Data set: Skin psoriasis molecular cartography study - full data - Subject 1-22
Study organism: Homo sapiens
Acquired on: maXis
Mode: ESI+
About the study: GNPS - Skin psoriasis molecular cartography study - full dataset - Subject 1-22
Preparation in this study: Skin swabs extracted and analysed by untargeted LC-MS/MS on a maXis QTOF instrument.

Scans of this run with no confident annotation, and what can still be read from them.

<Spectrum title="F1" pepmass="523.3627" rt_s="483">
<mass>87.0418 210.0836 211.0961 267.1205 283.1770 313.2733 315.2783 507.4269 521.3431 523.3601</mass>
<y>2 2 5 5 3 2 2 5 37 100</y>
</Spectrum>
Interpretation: Best ion formula, uncertain: C28H52NaO7+. This scan alone may not settle the call.

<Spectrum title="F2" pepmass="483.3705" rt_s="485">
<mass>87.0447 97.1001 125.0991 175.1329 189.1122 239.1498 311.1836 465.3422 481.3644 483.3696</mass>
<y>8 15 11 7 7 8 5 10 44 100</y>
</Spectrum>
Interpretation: Best ion formula, uncertain: C28H51O6+. Possibly formed in the source.

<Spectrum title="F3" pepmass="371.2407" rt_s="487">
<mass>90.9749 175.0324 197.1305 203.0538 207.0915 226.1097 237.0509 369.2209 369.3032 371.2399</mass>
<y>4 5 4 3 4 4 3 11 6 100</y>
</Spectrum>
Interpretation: Best ion formula, uncertain: C18H36NaO6+. This scan alone may not settle the call.

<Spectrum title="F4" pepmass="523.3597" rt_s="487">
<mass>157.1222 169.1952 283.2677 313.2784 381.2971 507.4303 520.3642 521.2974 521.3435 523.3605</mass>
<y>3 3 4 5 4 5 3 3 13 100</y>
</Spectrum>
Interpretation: Best ion formula, uncertain: C28H52NaO7+. This scan alone may not settle the call.

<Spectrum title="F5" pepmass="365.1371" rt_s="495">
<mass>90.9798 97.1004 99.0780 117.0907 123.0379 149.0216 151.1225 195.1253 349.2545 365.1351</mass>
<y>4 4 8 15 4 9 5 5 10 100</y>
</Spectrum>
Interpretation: Fragments with one fitting formula: 151.1225 C9H15N2+, 97.1004 C7H13+.

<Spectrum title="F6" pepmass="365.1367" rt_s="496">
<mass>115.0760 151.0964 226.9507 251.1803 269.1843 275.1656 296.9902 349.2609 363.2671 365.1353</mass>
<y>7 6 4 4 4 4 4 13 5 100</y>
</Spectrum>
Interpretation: Fragments with one fitting formula: 115.0760 C6H11O2+.

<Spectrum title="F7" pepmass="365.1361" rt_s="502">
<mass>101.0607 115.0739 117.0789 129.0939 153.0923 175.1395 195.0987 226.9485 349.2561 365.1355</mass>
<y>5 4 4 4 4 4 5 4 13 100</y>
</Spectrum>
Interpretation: Fragments with one fitting formula: 101.0607 C5H9O2+.

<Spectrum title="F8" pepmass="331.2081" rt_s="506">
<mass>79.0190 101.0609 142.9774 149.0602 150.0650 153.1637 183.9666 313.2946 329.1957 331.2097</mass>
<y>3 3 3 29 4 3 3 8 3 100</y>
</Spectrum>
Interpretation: Fragments with one fitting formula: 153.1637 C11H21+.

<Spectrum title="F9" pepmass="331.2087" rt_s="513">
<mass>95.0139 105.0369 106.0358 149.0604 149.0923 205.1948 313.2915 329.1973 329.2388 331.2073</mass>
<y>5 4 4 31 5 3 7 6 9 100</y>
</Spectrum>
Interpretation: Fragments with one fitting formula: 95.0139 C5H3O2+.

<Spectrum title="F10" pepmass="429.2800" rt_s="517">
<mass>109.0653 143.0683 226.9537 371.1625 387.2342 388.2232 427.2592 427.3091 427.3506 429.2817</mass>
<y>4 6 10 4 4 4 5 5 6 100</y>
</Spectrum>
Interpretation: Mass differences fit C3H6 to 387.2342. Fragments with one fitting formula: 109.0653 C7H9O+.

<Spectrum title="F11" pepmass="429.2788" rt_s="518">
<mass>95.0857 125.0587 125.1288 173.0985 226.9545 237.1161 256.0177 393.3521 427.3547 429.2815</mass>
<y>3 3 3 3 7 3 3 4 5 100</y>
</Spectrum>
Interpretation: Fragments with one fitting formula: 95.0857 C7H11+.
